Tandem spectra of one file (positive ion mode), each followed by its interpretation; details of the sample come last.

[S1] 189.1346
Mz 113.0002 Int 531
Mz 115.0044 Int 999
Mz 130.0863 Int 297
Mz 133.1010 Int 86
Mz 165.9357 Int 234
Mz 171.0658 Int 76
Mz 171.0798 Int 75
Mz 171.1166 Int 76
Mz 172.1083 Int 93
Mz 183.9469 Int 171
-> Ion formula C7H17N4O2+; adduct and structure open. This scan alone may not settle the call. Some main peaks are unassigned, so the spectrum may be mixed. Eluted at 36 s.

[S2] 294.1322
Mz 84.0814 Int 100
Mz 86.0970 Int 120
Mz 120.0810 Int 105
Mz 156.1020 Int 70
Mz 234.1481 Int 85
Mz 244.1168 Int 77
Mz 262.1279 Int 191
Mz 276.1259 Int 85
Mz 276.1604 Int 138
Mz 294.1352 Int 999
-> Low-mass fragments fit 156.1020 C8H14NO2+, 120.0810 C8H10N+, 86.0970 C5H12N+, 84.0814 C5H10N+. Often a marker: 120.0810 (phenylalanine immonium), 86.0970 (leucine or isoleucine immonium), 84.0814 (lysine or pipecolate immonium); isomers are possible. Formula: undetermined. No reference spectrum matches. Eluted at 38 s.

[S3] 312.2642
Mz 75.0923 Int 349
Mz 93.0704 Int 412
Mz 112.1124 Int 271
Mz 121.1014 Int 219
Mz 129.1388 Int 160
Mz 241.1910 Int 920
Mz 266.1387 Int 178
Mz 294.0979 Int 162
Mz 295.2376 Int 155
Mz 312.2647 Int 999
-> Mass differences fit NH3 to 295.2376. Low-mass fragments fit 129.1388 C7H17N2+, 112.1124 C7H14N+, 93.0704 C7H9+, 75.0923 C3H11N2+. Formula: undetermined. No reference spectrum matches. Eluted at 89 s.

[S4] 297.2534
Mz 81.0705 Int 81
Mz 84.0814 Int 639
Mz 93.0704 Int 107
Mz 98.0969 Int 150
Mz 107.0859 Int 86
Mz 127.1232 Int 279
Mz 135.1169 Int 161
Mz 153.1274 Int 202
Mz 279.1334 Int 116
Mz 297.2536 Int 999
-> Candidate ion formulas, none certain: C17H33N2O2+ 0.61. If C17H33N2O2+: peaks explained: 153.1274 C10H17O+, 135.1169 C10H15+, 127.1232 C7H15N2+, 107.0859 C8H11+, 98.0969 C6H12N+, 93.0704 C7H9+, 84.0814 C5H10N+, 81.0705 C6H9+. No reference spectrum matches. Eluted at 154 s.

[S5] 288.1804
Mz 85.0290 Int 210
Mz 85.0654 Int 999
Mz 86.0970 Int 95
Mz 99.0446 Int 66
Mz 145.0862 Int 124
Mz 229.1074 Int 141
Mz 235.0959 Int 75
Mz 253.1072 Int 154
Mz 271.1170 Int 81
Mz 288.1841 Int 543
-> Mass differences fit C3H9N to 229.1074. Candidate ion formulas, none certain: C14H26NO5+ 0.75. Top candidate: [M+H]+ of C14H25NO5. If C14H26NO5+: fragment formulas: 229.1074 C11H17O5+, 145.0862 C7H13O3+, 99.0446 C5H7O2+, 86.0970 C5H12N+, 85.0654 C5H9O+, 85.0290 C4H5O2+. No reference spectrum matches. Eluted at 183 s.

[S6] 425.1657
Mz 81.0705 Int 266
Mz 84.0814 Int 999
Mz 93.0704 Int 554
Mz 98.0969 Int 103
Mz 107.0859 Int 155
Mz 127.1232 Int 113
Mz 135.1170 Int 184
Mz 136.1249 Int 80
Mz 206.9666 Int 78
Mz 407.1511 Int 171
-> Low-mass fragments fit 135.1170 C10H15+, 127.1232 C7H15N2+, 107.0859 C8H11+, 98.0969 C6H12N+, 93.0704 C7H9+, 84.0814 C5H10N+, 81.0705 C6H9+. Often a marker: 84.0814 (lysine or pipecolate immonium); isomers are possible. Formula: undetermined. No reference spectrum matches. Eluted at 217 s.

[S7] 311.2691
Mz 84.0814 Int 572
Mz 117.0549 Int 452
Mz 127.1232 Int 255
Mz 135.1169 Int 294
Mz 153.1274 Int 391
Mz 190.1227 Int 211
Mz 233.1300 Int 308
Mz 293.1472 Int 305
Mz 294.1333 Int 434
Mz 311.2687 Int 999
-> Low-mass fragments fit 153.1274 C10H17O+, 135.1169 C10H15+, 127.1232 C7H15N2+, 84.0814 C5H10N+. Often a marker: 84.0814 (lysine or pipecolate immonium); isomers are possible. Formula: undetermined. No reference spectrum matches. Eluted at 224 s.

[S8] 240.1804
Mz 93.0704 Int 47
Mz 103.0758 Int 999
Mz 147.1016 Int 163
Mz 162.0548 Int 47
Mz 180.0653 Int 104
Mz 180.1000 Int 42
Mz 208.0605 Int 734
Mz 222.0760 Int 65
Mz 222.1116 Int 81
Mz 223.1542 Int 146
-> [M+NH4]+ of C10H22O5, probably Tetraglyme, COCCOCCOCCOCCOC. Likely class: Organooxygen compounds. Estimated probability 0.84. Eluted at 226 s.
Possible structures for C10H22O5 [M+NH4]+ (probability): Tetraglyme, COCCOCCOCCOCCOC 0.84; other 0.16
Peak formulas, by exact mass: 93.0704 C7H9+; 103.0758 C5H11O2+ (piece *CCOCCOC); 147.1016 C7H15O3+ (piece *CCOCCOCCOC); 223.1542 C10H23O5+ (loss of NH3)

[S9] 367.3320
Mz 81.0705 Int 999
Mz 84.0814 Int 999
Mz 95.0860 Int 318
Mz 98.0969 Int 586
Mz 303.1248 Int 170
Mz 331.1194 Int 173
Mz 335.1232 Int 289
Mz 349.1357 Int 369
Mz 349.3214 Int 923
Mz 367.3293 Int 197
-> Likely formula C22H42N2O2 ([M+H]+, ion C22H43N2O2+). Estimated probability 0.76. Eluted at 228 s.
Peak formulas, by exact mass: 81.0705 C6H9+; 84.0814 C5H10N+; 95.0860 C7H11+; 98.0969 C6H12N+; 349.3214 C22H41N2O+ (loss of H2O); 367.3293 C22H43N2O2+ (precursor)

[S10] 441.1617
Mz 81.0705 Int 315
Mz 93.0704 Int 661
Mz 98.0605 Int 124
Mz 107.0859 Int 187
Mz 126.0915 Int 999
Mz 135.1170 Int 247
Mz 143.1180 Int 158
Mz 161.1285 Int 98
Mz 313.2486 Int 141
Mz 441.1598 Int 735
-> Low-mass fragments fit 161.1285 C7H17N2O2+, 143.1180 C7H15N2O+, 135.1170 C10H15+, 126.0915 C7H12NO+, 107.0859 C8H11+, 98.0605 C5H8NO+, 93.0704 C7H9+, 81.0705 C6H9+. Candidate ion formulas, none certain: C18H25N4O9+ 0.44. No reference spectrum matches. Eluted at 229 s.

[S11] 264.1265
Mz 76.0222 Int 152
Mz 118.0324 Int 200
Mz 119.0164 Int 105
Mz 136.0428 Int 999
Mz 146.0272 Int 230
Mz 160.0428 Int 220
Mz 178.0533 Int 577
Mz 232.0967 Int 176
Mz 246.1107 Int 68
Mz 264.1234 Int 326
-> Tentative composition C11H22NO4S+. Estimated probability 0.64. Eluted at 249 s.
Peak formulas, by exact mass: 76.0222 C2H6NS+; 118.0324 C4H8NOS+; 119.0164 C4H7O2S+; 136.0428 C4H10NO2S+; 146.0272 C5H8NO2S+; 160.0428 C6H10NO2S+; 178.0533 C6H12NO3S+ (loss of C5H10O)

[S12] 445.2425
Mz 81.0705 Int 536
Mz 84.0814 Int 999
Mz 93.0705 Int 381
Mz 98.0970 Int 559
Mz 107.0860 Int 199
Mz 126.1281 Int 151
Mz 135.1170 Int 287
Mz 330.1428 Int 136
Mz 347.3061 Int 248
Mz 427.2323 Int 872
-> Mass differences fit H2O to 427.2323. Low-mass fragments fit 135.1170 C10H15+, 126.1281 C8H16N+, 107.0860 C8H11+, 98.0970 C6H12N+, 93.0705 C7H9+, 84.0814 C5H10N+, 81.0705 C6H9+. Often a marker: 84.0814 (lysine or pipecolate immonium); isomers are possible. Formula: undetermined. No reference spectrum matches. Eluted at 263 s.

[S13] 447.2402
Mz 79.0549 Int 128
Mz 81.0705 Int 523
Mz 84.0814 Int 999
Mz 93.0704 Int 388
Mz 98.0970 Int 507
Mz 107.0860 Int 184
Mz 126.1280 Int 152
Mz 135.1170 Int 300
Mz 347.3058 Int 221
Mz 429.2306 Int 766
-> Mass differences fit H2O to 429.2306. Low-mass fragments fit 135.1170 C10H15+, 126.1280 C8H16N+, 107.0860 C8H11+, 98.0970 C6H12N+, 93.0704 C7H9+, 84.0814 C5H10N+, 81.0705 C6H9+, 79.0549 C6H7+. Often a marker: 84.0814 (lysine or pipecolate immonium); isomers are possible. Candidate ion formulas, none certain: C25H36ClN2O3+ 0.12; C26H31N4O3+ 0.11. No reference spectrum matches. Eluted at 263 s.

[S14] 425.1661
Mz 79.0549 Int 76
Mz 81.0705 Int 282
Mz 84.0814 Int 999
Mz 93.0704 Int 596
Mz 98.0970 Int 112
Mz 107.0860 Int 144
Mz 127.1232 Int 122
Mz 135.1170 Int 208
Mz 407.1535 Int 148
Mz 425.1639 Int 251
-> Low-mass fragments fit 135.1170 C10H15+, 127.1232 C7H15N2+, 107.0860 C8H11+, 98.0970 C6H12N+, 93.0704 C7H9+, 84.0814 C5H10N+, 81.0705 C6H9+, 79.0549 C6H7+. Often a marker: 84.0814 (lysine or pipecolate immonium); isomers are possible. Candidate ion formulas, none certain: C18H25N4O8+ 0.16. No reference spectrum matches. Eluted at 280 s.

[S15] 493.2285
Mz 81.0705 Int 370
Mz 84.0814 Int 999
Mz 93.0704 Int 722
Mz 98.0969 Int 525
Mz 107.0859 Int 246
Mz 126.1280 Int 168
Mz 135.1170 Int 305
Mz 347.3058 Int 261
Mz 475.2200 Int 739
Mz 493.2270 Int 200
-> Mass differences fit H2O to 475.2200. Low-mass fragments fit 135.1170 C10H15+, 126.1280 C8H16N+, 107.0859 C8H11+, 98.0969 C6H12N+, 93.0704 C7H9+, 84.0814 C5H10N+, 81.0705 C6H9+. Often a marker: 84.0814 (lysine or pipecolate immonium); isomers are possible. Candidate ion formulas, none certain: C23H33N4O8+ 0.25. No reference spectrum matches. Eluted at 283 s.

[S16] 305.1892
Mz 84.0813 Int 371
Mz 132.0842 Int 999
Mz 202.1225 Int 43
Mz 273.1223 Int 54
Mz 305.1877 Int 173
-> Low-mass fragments fit 84.0813 C5H10N+. Often a marker: 84.0813 (lysine or pipecolate immonium); isomers are possible. Candidate ion formulas, none certain: C14H29N2O3S+ 0.26. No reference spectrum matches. Eluted at 304 s.

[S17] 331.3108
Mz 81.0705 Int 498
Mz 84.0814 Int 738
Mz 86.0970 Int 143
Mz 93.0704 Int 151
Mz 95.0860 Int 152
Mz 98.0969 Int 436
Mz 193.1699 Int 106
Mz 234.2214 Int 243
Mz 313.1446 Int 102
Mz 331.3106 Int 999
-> Tentative composition C22H39N2+. Estimated probability 0.79. Eluted at 322 s.
Peak formulas, by exact mass: 81.0705 C6H9+; 84.0814 C5H10N+; 86.0970 C5H12N+; 93.0704 C7H9+; 95.0860 C7H11+; 98.0969 C6H12N+; 193.1699 C12H21N2+; 234.2214 C16H28N+ (loss of C6H11N); 331.3106 C22H39N2+ (precursor)

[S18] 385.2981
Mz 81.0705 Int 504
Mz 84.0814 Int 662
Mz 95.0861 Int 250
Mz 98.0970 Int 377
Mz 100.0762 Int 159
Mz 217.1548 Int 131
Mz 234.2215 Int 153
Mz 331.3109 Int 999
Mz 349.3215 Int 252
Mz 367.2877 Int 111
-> Mass differences fit H2O to 367.2877, HCl to 349.3215. Low-mass fragments fit 100.0762 C5H10NO+, 98.0970 C6H12N+, 95.0861 C7H11+, 84.0814 C5H10N+, 81.0705 C6H9+. Often a marker: 84.0814 (lysine or pipecolate immonium); isomers are possible. Candidate ion formulas, none certain: C22H42ClN2O+ 0.13. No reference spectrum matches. Eluted at 339 s.

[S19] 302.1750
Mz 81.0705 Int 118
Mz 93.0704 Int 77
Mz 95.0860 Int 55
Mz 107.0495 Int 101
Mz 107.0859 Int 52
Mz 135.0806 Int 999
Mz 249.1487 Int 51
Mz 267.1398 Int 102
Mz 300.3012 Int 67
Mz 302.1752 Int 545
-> Likely formula C18H20O3 ([M+NH4]+, ion C18H24NO3+). Estimated probability 0.84. Eluted at 353 s.
Peak formulas, by exact mass: 81.0705 C6H9+; 93.0704 C7H9+; 95.0860 C7H11+; 107.0495 C7H7O+; 107.0859 C8H11+; 135.0806 C9H11O+; 249.1487 C15H21O3+ (loss of C3H3N); 302.1752 C18H24NO3+ (precursor)

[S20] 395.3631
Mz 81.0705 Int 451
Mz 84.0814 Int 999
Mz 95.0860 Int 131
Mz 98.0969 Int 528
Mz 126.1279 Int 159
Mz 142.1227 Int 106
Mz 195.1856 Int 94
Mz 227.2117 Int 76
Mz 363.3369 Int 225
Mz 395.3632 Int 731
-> Likely formula C24H46N2O2 ([M+H]+, ion C24H47N2O2+). Estimated probability 0.89. Eluted at 364 s.
Peak formulas, by exact mass: 81.0705 C6H9+; 84.0814 C5H10N+; 95.0860 C7H11+; 98.0969 C6H12N+; 126.1279 C8H16N+; 142.1227 C8H16NO+; 195.1856 C12H23N2+; 227.2117 C13H27N2O+; 395.3632 C24H47N2O2+ (precursor)

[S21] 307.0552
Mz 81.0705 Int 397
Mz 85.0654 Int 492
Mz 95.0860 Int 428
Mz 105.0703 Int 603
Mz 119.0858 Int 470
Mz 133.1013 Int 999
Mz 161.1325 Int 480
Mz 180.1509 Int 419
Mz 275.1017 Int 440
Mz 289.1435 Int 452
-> Low-mass fragments fit 105.0703 C8H9+, 95.0860 C7H11+, 85.0654 C5H9O+, 81.0705 C6H9+. Formula: undetermined. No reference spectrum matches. Eluted at 371 s.

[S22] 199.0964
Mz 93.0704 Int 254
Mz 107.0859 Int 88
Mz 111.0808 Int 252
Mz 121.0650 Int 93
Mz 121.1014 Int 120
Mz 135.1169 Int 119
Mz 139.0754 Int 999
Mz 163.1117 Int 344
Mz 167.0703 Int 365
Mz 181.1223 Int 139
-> Likely formula C10H14O4 ([M+H]+, ion C10H15O4+). Estimated probability 0.87. Eluted at 373 s.
Peak formulas, by exact mass: 93.0704 C7H9+; 107.0859 C8H11+ (loss of C2H4O4); 111.0808 C7H11O+ (loss of C3H4O3); 121.0650 C8H9O+ (loss of C2H6O3); 139.0754 C8H11O2+ (loss of C2H4O2); 167.0703 C9H11O3+ (loss of CH4O)

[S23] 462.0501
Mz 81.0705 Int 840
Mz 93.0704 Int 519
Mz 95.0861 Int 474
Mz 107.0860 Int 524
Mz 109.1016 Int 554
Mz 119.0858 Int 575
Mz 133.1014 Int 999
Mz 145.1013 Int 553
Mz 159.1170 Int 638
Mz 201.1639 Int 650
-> Low-mass fragments fit 159.1170 C12H15+, 145.1013 C11H13+, 119.0858 C9H11+, 109.1016 C8H13+, 107.0860 C8H11+, 95.0861 C7H11+, 93.0704 C7H9+, 81.0705 C6H9+. Candidate ion formulas, none certain: C15H21NNaO10S2+ 0.39. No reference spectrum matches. Eluted at 382 s.

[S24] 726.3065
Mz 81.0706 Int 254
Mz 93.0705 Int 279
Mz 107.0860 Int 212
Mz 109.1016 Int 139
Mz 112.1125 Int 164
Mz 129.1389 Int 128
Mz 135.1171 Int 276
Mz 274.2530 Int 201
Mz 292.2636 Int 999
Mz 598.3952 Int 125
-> Low-mass fragments fit 135.1171 C10H15+, 129.1389 C7H17N2+, 112.1125 C7H14N+, 109.1016 C8H13+, 107.0860 C8H11+, 93.0705 C7H9+, 81.0706 C6H9+. Formula: undetermined. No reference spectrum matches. Eluted at 387 s.

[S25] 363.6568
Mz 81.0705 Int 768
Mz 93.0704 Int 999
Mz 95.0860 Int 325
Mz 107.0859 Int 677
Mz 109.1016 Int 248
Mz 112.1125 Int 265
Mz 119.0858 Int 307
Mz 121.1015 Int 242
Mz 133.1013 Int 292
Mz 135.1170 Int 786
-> Low-mass fragments fit 135.1170 C10H15+, 119.0858 C9H11+, 112.1125 C7H14N+, 109.1016 C8H13+, 107.0859 C8H11+, 95.0860 C7H11+, 93.0704 C7H9+, 81.0705 C6H9+. Formula: undetermined. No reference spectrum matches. Eluted at 392 s.

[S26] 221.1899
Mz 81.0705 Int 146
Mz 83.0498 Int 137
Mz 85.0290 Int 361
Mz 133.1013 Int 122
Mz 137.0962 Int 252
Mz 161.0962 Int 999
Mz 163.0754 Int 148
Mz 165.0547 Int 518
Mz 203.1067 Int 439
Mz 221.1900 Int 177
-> Likely formula C15H24O ([M+H]+, ion C15H25O+). Some main peaks are unassigned, so the spectrum may be mixed. Eluted at 393 s.

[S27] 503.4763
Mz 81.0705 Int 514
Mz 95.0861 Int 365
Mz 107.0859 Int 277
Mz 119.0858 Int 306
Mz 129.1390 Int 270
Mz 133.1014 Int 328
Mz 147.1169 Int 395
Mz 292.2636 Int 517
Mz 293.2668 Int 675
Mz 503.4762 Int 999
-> Low-mass fragments fit 147.1169 C11H15+, 129.1390 C7H17N2+, 119.0858 C9H11+, 107.0859 C8H11+, 95.0861 C7H11+, 81.0705 C6H9+. Formula: undetermined. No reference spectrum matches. Eluted at 396 s.

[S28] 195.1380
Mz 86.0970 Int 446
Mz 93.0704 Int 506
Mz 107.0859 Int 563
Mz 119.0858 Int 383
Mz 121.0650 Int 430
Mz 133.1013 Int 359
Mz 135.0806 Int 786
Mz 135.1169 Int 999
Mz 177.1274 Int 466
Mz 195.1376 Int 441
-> Mass differences fit H2O to 177.1274, C2H4O2 to 135.1169. Low-mass fragments fit 135.1169 C10H15+, 135.0806 C9H11O+, 121.0650 C8H9O+, 119.0858 C9H11+, 107.0859 C8H11+, 93.0704 C7H9+, 86.0970 C5H12N+. Often a marker: 86.0970 (leucine or isoleucine immonium); isomers are possible. Formula: undetermined. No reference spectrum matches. Eluted at 397 s.

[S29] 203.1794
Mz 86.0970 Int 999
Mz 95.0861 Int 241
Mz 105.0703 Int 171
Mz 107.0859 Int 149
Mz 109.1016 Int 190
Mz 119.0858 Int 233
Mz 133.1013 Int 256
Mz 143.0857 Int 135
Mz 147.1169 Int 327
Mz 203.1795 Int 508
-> Mass differences fit C4H8 to 147.1169. Low-mass fragments fit 147.1169 C11H15+, 119.0858 C9H11+, 109.1016 C8H13+, 107.0859 C8H11+, 105.0703 C8H9+, 95.0861 C7H11+. Formula: undetermined. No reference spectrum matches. Eluted at 400 s.

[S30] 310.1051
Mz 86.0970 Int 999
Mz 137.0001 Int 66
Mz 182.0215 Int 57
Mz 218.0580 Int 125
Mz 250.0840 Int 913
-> Mass differences fit C2H4O2 to 250.0840. Low-mass fragments fit 86.0970 C5H12N+. Often a marker: 86.0970 (leucine or isoleucine immonium); isomers are possible. Candidate ion formulas, none certain: C16H17NNaO4+ 0.29; C11H21NO7P+ 0.27. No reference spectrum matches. Eluted at 400 s.

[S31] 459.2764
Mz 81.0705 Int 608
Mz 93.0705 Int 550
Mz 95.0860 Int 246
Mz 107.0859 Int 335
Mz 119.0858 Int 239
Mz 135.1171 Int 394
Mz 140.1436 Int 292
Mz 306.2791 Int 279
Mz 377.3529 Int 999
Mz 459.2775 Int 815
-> Low-mass fragments fit 140.1436 C9H18N+, 135.1171 C10H15+, 119.0858 C9H11+, 107.0859 C8H11+, 95.0860 C7H11+, 93.0705 C7H9+, 81.0705 C6H9+. Formula: undetermined. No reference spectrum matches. Eluted at 402 s.

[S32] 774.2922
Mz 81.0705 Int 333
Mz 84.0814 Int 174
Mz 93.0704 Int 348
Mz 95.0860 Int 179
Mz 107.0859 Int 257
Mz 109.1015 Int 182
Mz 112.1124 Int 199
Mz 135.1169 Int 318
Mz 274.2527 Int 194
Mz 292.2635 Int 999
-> Low-mass fragments fit 135.1169 C10H15+, 112.1124 C7H14N+, 109.1015 C8H13+, 107.0859 C8H11+, 95.0860 C7H11+, 93.0704 C7H9+, 84.0814 C5H10N+, 81.0705 C6H9+. Often a marker: 84.0814 (lysine or pipecolate immonium); isomers are possible. Formula: undetermined. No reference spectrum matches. Eluted at 403 s.

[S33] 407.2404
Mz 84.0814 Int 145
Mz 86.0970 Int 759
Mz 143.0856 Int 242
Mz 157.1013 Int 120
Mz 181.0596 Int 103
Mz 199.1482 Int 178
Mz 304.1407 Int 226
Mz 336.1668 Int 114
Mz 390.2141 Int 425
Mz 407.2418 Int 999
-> Mass differences fit NH3 to 390.2141. Low-mass fragments fit 157.1013 C12H13+, 143.0856 C11H11+, 86.0970 C5H12N+, 84.0814 C5H10N+. Often a marker: 86.0970 (leucine or isoleucine immonium), 84.0814 (lysine or pipecolate immonium); isomers are possible. Formula: undetermined. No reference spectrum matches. Eluted at 405 s.

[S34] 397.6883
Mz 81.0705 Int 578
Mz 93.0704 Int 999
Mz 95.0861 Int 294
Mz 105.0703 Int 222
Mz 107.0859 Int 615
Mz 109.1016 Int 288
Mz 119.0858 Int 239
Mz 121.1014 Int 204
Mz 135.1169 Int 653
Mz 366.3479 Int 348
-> Low-mass fragments fit 135.1169 C10H15+, 119.0858 C9H11+, 109.1016 C8H13+, 107.0859 C8H11+, 105.0703 C8H9+, 95.0861 C7H11+, 93.0704 C7H9+, 81.0705 C6H9+. Formula: undetermined. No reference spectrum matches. Eluted at 421 s.

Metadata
Source given for the study: environmental samples
Instrument: Q Exactive
Preparation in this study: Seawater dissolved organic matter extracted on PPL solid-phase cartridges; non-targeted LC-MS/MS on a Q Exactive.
Extract: PPL solid-phase extraction
Setting: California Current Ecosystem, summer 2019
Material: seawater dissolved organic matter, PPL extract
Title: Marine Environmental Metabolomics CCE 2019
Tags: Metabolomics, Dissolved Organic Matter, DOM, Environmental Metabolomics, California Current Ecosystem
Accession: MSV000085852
